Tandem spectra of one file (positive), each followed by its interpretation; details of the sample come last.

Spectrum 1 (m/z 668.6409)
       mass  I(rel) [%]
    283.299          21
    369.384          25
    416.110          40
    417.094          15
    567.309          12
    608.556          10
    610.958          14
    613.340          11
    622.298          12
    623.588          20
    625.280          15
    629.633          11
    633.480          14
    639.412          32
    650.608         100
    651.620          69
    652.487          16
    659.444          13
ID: Tentative composition C45H82NO2+. RT 76.5 min.

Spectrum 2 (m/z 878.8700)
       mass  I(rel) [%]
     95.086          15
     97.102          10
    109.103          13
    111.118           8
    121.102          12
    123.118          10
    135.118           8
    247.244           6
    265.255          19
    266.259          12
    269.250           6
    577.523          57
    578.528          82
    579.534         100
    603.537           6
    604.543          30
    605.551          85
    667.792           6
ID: By mass alone: 121.102 C9H13+, 111.118 C8H15+, 109.103 C8H13+, 97.102 C7H13+, 95.086 C7H11+. No formula scored well. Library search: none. RT 74.9 min.

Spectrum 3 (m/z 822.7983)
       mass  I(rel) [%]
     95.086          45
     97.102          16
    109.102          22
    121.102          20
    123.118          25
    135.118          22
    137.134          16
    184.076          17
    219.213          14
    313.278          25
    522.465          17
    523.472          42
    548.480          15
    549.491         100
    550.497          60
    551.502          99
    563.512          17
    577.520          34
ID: Tentative composition C52H104NO5+. RT 73.7 min.
Peak formulas, by exact mass: 95.086 C7H11+; 97.102 C7H13+; 109.102 C8H13+; 121.102 C9H13+; 123.118 C9H15+; 135.118 C10H15+; 137.134 C10H17+; 219.213 C16H27+; 313.278 C19H37O3+

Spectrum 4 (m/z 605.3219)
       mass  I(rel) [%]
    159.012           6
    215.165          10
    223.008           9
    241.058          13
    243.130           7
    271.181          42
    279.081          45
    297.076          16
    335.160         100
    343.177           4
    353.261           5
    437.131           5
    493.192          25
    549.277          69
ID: The ion is C33H51O6P2+. This scan alone may not settle the call. RT 74.7 min.

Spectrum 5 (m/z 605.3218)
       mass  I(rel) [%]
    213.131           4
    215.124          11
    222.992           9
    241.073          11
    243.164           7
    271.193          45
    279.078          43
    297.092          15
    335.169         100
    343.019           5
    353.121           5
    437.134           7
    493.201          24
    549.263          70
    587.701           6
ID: [M+H]+ of C33H50O6P2, probably Bis (2,4-di-tert-butylphenyl) pentaerythritol diphosphite, CC(C)(C)c1ccc(OP2OCC3(CO2)COP(Oc2ccc(C(C)(C)C)cc2C(C)(C)C)OC3)c(C(C)(C)C)c1. Likely class: Benzene and substituted derivatives. This scan alone may not settle the call. RT 73.7 min.
Candidates for C33H50O6P2 [M+H]+, with the chance of each: Bis (2,4-di-tert-butylphenyl) pentaerythritol diphosphite, CC(C)(C)c1ccc(OP2OCC3(CO2)COP(Oc2ccc(C(C)(C)C)cc2C(C)(C)C)OC3)c(C(C)(C)C)c1: 73%; other: 27%
Peak formulas, by exact mass: 213.131 C15H17O+; 335.169 C22H23O3+; 437.134 C21H27O6P2+; 549.263 C29H43O6P2+

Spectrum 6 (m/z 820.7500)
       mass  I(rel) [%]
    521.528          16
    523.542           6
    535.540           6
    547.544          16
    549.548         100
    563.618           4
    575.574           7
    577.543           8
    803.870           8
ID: The ion is C51H98NO6+. This scan alone may not settle the call. RT 73.8 min.

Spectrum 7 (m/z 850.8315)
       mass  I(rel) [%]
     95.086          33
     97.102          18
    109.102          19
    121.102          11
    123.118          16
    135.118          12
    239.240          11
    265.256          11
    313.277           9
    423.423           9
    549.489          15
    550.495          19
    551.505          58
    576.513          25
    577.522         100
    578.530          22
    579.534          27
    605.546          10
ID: Tentative composition C54H108NO5+. This scan alone may not settle the call. RT 74.3 min.
Peak formulas, by exact mass: 95.086 C7H11+; 97.102 C7H13+; 109.102 C8H13+; 121.102 C9H13+; 123.118 C9H15+; 135.118 C10H15+; 239.240 C16H31O+; 265.256 C18H33O+; 313.277 C19H37O3+; 423.423 C28H55O2+; 551.505 C35H67O4+

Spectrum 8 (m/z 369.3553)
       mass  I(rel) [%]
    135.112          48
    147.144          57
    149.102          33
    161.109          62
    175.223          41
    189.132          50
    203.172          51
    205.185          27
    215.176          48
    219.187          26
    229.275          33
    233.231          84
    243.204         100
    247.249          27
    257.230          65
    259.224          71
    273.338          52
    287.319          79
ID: The ion is C27H45+. This scan alone may not settle the call. Some main peaks are unassigned, so the spectrum may be mixed. RT 76.6 min.

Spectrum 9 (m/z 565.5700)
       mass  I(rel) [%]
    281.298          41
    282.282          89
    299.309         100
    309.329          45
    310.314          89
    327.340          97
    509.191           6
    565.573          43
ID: [M+H]+ of C36H72N2O2; probably N-[2-(hexadecanoylamino)ethyl]octadecanamide, CCCCCCCCCCCCCCCCCC(=O)NCCNC(=O)CCCCCCCCCCCCCCC or a near isomer. RT 74.0 min.
Candidates for C36H72N2O2 [M+H]+, with the chance of each: N-[2-(hexadecanoylamino)ethyl]octadecanamide, CCCCCCCCCCCCCCCCCC(=O)NCCNC(=O)CCCCCCCCCCCCCCC: 72%; other: 28%
Peak formulas, by exact mass: 281.298 C18H37N2+; 282.282 C18H36NO+; 299.309 C18H39N2O+; 309.329 C20H41N2+; 310.314 C20H40NO+; 327.340 C20H43N2O+; 565.573 C36H73N2O2+ precursor

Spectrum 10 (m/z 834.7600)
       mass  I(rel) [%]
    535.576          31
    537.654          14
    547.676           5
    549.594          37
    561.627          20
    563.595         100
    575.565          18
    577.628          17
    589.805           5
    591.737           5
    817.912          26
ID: The ion is C52H100NO6+. This scan alone may not settle the call. RT 74.1 min.

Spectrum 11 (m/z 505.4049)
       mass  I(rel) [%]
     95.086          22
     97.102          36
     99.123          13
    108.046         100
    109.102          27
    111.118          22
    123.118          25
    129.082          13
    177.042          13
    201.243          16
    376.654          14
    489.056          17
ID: By mass alone: 123.118 C9H15+, 111.118 C8H15+, 97.102 C7H13+. No formula scored well. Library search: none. RT 74.3 min.

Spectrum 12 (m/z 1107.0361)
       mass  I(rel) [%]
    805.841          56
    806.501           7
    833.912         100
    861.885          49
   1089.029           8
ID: Tentative composition C69H136NO8+. RT 77.3 min.
Peak formulas, by exact mass: 805.841 C54H109O3+; 833.912 C57H117O2+; 1089.029 C69H134NO7+

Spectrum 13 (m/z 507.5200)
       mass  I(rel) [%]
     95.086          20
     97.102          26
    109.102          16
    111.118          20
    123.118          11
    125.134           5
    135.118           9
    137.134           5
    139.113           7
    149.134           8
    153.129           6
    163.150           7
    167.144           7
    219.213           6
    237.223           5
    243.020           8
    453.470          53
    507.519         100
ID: Tentative composition C34H67O2+. RT 73.6 min.
Peak formulas, by exact mass: 95.086 C7H11+; 97.102 C7H13+; 109.102 C8H13+; 111.118 C8H15+; 123.118 C9H15+; 125.134 C9H17+; 135.118 C10H15+; 137.134 C10H17+; 139.113 C9H15O+; 149.134 C11H17+; 153.129 C10H17O+; 163.150 C12H19+; 167.144 C11H19O+; 219.213 C16H27+; 237.223 C16H29O+; 453.470 C30H61O2+; 507.519 C34H67O2+ precursor

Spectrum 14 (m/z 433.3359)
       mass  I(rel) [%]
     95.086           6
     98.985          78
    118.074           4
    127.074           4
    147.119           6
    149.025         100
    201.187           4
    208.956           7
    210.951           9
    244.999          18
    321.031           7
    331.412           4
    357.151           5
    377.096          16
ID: By mass alone: 147.119 C11H15+, 95.086 C7H11+. No formula scored well. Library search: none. RT 74.7 min.

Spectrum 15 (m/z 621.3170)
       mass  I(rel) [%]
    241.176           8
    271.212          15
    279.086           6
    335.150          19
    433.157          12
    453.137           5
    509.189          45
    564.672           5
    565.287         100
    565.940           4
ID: Ion C33H51O7P2+, likely [M+H]+ of C33H50O7P2; structure open. This scan alone may not settle the call. RT 75.8 min.
Candidates for C33H50O7P2 [M+H]+, with the chance of each: CC(C)(C)c1ccc(OP2OCC3(CO2)COP(=O)(Oc2ccc(C(C)(C)C)cc2C(C)(C)C)OC3)c(C(C)(C)C)c1: 29%; CC(C)(C)c1ccc(OP2(=O)OCC3(CO2)COP(=O)(c2ccc(C(C)(C)C)cc2C(C)(C)C)OC3)c(C(C)(C)C)c1 (in silico): 3%; other: 68%
Peak formulas, by exact mass: 433.157 C19H31O7P2+; 509.189 C25H35O7P2+; 565.287 C30H47O6P2+

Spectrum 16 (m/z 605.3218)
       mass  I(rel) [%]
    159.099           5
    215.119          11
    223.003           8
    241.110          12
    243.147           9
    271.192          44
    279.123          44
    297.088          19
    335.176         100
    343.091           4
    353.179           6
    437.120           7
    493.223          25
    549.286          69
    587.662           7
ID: The ion is C33H51O6P2+. This scan alone may not settle the call. RT 73.7 min.

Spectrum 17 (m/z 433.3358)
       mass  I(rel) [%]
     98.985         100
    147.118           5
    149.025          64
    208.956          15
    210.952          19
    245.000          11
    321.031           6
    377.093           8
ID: Tentative composition C27H45O4+. Some main peaks are unassigned, so the spectrum may be mixed. RT 75.8 min.

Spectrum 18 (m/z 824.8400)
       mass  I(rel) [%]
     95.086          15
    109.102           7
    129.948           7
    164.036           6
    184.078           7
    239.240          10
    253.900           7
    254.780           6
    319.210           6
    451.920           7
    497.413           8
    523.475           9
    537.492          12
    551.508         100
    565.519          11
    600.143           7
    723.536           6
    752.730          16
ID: By mass alone: 95.086 C7H11+. No formula scored well. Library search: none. RT 77.2 min.

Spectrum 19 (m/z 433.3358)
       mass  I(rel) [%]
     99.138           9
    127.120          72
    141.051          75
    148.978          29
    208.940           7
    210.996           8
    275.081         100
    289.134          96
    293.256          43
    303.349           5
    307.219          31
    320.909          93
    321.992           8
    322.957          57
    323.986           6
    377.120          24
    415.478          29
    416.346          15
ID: Tentative composition C27H45O4+. This scan alone may not settle the call. Some main peaks are unassigned, so the spectrum may be mixed. RT 76.9 min.

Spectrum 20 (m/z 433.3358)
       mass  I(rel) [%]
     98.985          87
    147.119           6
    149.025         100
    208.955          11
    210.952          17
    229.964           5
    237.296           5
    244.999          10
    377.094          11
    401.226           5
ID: Tentative composition C27H45O4+. RT 76.9 min.

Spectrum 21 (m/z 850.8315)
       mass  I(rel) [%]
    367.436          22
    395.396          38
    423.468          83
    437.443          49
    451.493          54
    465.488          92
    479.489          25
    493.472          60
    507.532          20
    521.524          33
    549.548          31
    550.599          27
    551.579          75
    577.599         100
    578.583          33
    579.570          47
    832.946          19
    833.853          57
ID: Tentative composition C54H108NO5+. This scan alone may not settle the call. RT 74.3 min.

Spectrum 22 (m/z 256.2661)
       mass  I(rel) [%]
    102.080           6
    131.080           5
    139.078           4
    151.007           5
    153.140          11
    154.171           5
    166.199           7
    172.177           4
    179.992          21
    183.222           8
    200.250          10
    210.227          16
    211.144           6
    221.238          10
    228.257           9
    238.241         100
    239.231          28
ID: Tentative composition C16H34NO+. This scan alone may not settle the call. Some main peaks are unassigned, so the spectrum may be mixed. RT 74.5 min.

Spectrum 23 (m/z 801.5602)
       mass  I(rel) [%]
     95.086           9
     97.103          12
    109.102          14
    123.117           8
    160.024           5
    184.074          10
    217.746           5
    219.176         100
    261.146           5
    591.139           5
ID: By mass alone: 97.103 C7H13+, 95.086 C7H11+. No formula scored well. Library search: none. RT 75.4 min.

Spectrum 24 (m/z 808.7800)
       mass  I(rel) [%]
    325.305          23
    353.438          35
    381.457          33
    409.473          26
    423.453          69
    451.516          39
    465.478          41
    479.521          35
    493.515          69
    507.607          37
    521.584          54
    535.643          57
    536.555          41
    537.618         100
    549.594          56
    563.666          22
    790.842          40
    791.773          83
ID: Tentative composition C51H102NO5+. RT 73.3 min.

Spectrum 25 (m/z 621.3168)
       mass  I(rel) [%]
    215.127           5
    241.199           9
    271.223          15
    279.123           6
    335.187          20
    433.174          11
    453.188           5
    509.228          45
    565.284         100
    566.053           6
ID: The ion is C33H51O7P2+. This scan alone may not settle the call. RT 76.9 min.

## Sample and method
Organism or sample type: Mus musculus
Instrument: LTQ Orbitrap Velos
Preparation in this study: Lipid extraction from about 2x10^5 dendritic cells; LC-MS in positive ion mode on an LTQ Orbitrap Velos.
Sample metadata: treatment: untreated; method: lipidomics, positive mode, LTQ Orbitrap Velos; material: dendritic cells; time: 0 h
Title: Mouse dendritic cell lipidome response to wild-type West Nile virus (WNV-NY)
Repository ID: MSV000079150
